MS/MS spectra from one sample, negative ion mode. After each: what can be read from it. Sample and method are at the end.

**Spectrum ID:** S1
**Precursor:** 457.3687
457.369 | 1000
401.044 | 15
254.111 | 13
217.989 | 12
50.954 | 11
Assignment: Best ion formula, uncertain: C30H49O3-. CE 27.5.

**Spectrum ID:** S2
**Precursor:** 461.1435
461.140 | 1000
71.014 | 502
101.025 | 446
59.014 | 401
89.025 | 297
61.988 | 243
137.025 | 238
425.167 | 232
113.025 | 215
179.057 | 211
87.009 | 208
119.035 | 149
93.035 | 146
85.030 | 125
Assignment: Mass differences fit HCl to 425.167. Fragments with one fitting formula: 119.035 C4H7O4-, 113.025 C5H5O3-, 101.025 C4H5O3-, 93.035 C6H5O-, 89.025 C3H5O3-, 87.009 C3H3O3-, 71.014 C3H3O2-, 59.014 C2H3O2-. CE 27.5.

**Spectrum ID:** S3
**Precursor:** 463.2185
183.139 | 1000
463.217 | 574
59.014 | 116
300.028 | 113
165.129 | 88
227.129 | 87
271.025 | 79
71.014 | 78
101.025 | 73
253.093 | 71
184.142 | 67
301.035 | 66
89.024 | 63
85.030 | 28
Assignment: Candidate ion formulas, none certain: C21H35O11- (76% of fragment height). Fragments with one fitting formula: 101.025 C4H5O3-, 89.024 C3H5O3-, 71.014 C3H3O2-, 59.014 C2H3O2-. CE 27.5.

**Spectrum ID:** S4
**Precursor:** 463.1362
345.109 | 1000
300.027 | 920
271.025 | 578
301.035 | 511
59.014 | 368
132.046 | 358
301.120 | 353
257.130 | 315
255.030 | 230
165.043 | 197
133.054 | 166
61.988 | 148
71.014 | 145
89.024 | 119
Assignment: Fragments with one fitting formula: 89.024 C3H5O3-, 71.014 C3H3O2-, 59.014 C2H3O2-. CE 27.5.

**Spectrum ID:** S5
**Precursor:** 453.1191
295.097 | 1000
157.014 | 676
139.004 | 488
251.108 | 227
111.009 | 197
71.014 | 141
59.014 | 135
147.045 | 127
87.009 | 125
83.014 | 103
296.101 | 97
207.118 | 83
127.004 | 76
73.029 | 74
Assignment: Best ion formula, uncertain: C24H21O9-. CE 27.5.

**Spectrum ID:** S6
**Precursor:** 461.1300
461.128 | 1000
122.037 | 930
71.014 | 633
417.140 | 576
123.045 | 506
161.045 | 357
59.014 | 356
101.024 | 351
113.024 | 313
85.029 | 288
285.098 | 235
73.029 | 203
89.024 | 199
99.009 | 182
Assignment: Mass differences fit CO2 to 417.140, C6H8O6 to 285.098. Fragments with one fitting formula: 123.045 C7H7O2-, 113.024 C5H5O3-, 101.024 C4H5O3-, 89.024 C3H5O3-, 85.029 C4H5O2-, 73.029 C3H5O2-, 71.014 C3H3O2-, 59.014 C2H3O2-. CE 27.5.

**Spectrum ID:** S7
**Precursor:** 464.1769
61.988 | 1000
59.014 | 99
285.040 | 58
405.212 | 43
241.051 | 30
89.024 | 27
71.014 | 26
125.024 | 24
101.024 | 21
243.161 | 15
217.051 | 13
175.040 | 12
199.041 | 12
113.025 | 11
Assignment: Candidate ion formulas, none certain: C19H30NO12- (87% of fragment height). Fragments with one fitting formula: 59.014 C2H3O2-. CE 27.5.

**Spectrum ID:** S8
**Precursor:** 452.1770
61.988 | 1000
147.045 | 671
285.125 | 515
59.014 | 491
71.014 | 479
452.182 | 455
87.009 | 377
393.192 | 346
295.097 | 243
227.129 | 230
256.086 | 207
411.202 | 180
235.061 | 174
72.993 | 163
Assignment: Fragments with one fitting formula: 87.009 C3H3O3-, 72.993 C2HO3-, 71.014 C3H3O2-, 59.014 C2H3O2-. CE 27.5.

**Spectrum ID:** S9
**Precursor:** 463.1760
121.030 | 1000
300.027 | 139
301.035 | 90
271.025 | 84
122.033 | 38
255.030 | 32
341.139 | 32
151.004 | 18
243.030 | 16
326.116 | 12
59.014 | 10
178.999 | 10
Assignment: Candidate ion formulas, none certain: C19H31N2O9S- (94% of fragment height). If right, neutral C19H32N2O9S, [M-H]-. CE 27.5.

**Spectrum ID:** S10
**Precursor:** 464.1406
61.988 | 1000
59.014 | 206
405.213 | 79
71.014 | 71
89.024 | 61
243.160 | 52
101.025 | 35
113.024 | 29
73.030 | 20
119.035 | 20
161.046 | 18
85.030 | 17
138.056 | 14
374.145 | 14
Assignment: Candidate ion formulas, none certain: C18H26NO13- (88% of fragment height). Fragments with one fitting formula: 89.024 C3H5O3-, 71.014 C3H3O2-, 59.014 C2H3O2-. CE 27.5.

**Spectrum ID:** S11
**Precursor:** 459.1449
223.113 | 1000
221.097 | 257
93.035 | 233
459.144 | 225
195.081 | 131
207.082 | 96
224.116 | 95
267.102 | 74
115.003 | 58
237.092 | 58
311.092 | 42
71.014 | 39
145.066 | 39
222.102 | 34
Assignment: Candidate ion formulas, none certain: C19H27N2O9S- (91% of fragment height). Fragments with one fitting formula: 115.003 C4H3O4-, 93.035 C6H5O-. CE 27.5.

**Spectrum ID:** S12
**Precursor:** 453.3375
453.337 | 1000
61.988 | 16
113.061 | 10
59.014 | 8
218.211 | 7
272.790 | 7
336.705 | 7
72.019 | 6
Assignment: Best ion formula, uncertain: C30H45O3-. CE 27.5.

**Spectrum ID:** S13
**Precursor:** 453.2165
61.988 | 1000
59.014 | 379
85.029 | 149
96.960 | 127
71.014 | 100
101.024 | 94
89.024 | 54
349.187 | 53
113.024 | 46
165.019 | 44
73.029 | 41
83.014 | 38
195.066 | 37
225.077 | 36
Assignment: Fragments with one fitting formula: 101.024 C4H5O3-, 89.024 C3H5O3-, 85.029 C4H5O2-, 71.014 C3H3O2-, 59.014 C2H3O2-. CE 27.5.

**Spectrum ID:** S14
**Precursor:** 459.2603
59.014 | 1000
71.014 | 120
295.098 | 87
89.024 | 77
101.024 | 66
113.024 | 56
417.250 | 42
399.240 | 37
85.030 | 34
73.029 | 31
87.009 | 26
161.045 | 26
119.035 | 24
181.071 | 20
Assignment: C23H39O9-; most likely C23H40O9 as [M-H]-. No structure assigned. CE 27.5.

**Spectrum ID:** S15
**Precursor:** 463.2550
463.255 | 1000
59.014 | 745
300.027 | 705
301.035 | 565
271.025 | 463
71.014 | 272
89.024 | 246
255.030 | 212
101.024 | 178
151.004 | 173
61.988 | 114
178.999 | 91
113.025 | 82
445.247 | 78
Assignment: Mass differences fit H2O to 445.247. Fragments with one fitting formula: 113.025 C5H5O3-, 101.024 C4H5O3-, 89.024 C3H5O3-, 71.014 C3H3O2-, 59.014 C2H3O2-. CE 27.5.

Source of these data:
Study organism: Euonymus alatus
Acquired on: Q Exactive
Title: Reference metabolome of Euonymus alatus, several tissues, redundant spectra removed
